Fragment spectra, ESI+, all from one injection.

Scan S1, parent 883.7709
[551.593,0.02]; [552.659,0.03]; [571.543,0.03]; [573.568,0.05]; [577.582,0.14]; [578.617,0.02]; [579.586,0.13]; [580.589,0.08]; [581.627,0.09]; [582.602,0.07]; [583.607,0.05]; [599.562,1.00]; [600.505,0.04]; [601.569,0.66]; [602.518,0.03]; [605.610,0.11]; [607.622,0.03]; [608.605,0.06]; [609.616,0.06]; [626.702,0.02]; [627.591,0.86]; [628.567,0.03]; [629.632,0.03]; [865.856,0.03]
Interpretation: C55H104NaO6+; most likely C55H104O6 as [M+Na]+. No structure assigned. A better scan would help confirm this. Confidence 0.92. It comes off at 4318 s.
Peaks: 627.591 = C39H79O5+ | 609.616 = C40H81O3+ | 599.562 = C37H75O5+ | 579.586 = C42H75+

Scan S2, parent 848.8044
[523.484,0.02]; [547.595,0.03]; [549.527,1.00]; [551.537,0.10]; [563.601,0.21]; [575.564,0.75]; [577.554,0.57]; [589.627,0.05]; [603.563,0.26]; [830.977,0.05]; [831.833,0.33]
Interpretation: Best ion formula, uncertain: C54H106NO5+. It comes off at 4321 s.

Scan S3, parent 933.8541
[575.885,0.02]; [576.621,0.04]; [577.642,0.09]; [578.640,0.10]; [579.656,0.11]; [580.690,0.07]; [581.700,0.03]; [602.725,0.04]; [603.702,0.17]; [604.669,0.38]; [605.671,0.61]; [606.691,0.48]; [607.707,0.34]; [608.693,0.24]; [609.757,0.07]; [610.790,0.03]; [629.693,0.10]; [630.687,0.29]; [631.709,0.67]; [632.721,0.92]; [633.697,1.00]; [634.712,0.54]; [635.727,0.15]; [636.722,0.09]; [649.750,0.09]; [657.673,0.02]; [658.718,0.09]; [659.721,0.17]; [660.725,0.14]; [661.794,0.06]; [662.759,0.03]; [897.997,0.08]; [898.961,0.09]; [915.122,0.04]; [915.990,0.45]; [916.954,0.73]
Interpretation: Best ion formula, uncertain: C58H113N2O6+. A better scan would help confirm this. It comes off at 4322 s.

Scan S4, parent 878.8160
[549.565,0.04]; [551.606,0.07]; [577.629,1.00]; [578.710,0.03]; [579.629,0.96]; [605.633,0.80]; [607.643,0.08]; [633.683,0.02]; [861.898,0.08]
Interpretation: Best ion formula, uncertain: C55H108NO6+. Confidence 0.80. It comes off at 4324 s.
Peaks: 577.629 = C40H81O+

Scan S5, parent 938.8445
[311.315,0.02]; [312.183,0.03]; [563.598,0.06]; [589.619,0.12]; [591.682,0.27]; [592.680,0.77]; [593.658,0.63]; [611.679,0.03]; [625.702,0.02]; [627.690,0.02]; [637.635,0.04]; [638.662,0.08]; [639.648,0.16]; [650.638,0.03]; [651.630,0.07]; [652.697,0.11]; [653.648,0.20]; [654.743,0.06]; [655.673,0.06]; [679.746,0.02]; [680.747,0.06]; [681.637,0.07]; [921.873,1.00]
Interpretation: Best ion formula, uncertain: C61H110NO5+. The selected precursor is its M+2 isotope peak. It comes off at 4325 s.

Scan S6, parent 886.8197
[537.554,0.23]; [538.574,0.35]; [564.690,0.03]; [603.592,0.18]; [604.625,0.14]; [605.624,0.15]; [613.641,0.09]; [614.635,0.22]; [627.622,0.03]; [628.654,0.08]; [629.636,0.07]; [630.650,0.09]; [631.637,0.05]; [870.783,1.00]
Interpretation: Best ion formula, uncertain: C57H108NO5+. A better scan would help confirm this. It comes off at 4325 s.

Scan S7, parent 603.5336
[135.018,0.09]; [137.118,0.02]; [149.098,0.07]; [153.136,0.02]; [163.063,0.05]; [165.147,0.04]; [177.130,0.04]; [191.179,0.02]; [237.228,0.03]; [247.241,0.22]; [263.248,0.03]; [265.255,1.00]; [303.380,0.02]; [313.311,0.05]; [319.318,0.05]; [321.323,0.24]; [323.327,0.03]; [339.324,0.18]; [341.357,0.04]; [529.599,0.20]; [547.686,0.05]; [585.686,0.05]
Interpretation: Best ion formula, uncertain: C39H71O4+. Some main peaks are unassigned, so the spectrum may be mixed. It comes off at 4326 s.

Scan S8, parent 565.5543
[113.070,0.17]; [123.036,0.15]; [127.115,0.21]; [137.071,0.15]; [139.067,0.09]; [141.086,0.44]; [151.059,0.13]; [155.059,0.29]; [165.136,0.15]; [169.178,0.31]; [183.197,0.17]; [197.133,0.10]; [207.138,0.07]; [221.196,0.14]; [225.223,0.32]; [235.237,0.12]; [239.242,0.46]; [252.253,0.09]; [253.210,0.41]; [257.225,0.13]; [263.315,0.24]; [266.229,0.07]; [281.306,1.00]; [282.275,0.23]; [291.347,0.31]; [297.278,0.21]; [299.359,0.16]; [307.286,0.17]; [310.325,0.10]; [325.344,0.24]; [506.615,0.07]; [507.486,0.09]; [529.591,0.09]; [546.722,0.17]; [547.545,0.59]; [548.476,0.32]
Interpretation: Losses from the precursor: H2O to 547.545. By mass alone: 137.071 C7H9N2O+, 113.070 C5H9N2O+. It comes off at 4326 s.

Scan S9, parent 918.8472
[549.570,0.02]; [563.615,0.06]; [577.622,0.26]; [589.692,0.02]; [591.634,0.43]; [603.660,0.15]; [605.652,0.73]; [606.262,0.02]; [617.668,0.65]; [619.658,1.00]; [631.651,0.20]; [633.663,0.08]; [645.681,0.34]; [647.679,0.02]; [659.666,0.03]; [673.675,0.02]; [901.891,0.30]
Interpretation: Composition C58H112NO6+; not identified further. A better scan would help confirm this. It comes off at 4328 s.

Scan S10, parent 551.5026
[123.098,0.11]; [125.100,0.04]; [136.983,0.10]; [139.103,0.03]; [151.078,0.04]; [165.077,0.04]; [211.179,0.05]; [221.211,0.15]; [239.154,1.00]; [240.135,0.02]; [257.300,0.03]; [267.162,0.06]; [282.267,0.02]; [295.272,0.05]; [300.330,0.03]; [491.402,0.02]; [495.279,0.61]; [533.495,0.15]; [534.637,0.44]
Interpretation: Composition C35H67O4+; not identified further. A better scan would help confirm this. It comes off at 4329 s.

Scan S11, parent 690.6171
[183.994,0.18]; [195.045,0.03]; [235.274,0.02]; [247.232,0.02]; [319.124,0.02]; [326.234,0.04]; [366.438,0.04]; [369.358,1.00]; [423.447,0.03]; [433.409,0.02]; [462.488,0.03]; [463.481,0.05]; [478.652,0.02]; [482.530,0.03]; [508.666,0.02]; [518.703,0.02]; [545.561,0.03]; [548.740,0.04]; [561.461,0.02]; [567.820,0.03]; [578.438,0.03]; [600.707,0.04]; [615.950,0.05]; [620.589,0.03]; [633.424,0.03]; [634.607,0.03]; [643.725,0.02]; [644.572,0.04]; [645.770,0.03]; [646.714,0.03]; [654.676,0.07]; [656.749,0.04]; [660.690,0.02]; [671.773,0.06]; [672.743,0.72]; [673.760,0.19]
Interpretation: Best ion formula, uncertain: C47H80NO2+. It comes off at 4329 s.

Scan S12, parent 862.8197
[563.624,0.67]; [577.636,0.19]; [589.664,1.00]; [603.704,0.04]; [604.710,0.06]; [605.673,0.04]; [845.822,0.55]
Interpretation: Best ion formula, uncertain: C55H108NO5+. A better scan would help confirm this. Confidence 0.70. It comes off at 4333 s.
Peaks: 589.664 = C42H85+

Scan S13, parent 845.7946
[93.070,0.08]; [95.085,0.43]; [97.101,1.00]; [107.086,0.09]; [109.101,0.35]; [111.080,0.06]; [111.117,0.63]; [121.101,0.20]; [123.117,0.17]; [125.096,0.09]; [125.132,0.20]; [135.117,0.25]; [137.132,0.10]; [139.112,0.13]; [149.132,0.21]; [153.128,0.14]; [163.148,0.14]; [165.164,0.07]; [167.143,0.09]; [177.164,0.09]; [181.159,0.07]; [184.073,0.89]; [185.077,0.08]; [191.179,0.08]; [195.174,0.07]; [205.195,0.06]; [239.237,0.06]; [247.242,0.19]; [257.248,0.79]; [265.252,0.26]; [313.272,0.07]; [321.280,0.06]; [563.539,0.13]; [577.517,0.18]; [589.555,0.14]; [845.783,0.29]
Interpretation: By mass alone: 167.143 C11H19O+, 165.164 C12H21+, 163.148 C12H19+, 153.128 C10H17O+, 149.132 C11H17+, 139.112 C9H15O+, 137.132 C10H17+, 135.117 C10H15+, 125.132 C9H17+, 125.096 C8H13O+, 123.117 C9H15+, 121.101 C9H13+, 111.117 C8H15+, 111.080 C7H11O+, 109.101 C8H13+, 107.086 C8H11+, 97.101 C7H13+, 95.085 C7H11+, 93.070 C7H9+. It comes off at 4338 s.

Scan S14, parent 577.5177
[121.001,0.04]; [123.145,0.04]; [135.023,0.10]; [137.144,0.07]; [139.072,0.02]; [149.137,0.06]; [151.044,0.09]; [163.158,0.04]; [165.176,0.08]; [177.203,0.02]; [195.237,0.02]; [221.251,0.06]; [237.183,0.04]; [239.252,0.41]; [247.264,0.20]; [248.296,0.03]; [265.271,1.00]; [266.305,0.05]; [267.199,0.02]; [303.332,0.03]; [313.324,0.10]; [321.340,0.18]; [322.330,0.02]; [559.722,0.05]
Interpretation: Best ion formula, uncertain: C37H69O4+. Some main peaks are unassigned, so the spectrum may be mixed. It comes off at 4341 s.

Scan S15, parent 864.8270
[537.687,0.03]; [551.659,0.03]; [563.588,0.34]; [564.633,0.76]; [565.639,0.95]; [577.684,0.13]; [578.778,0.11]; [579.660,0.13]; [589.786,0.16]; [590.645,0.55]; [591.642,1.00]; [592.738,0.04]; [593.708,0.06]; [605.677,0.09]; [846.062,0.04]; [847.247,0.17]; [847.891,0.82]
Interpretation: Best ion formula, uncertain: C55H108NO5+. The selected precursor is its M+2 isotope peak. It comes off at 4341 s.

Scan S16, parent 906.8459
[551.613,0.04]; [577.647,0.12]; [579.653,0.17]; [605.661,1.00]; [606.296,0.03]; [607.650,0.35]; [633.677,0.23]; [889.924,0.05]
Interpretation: Composition C57H112NO6+; not identified further. A better scan would help confirm this. Confidence 0.98. It comes off at 4345 s.
Peaks: 605.661 = C42H85O+

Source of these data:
Species: Homo sapiens
Instrument: LTQ Orbitrap Velos
Treatment: MERS-CoV expressing RFP infection
Material: Calu-3 2B4 cells
Time: 12 hours
Method: lipidomics, positive mode
Dataset: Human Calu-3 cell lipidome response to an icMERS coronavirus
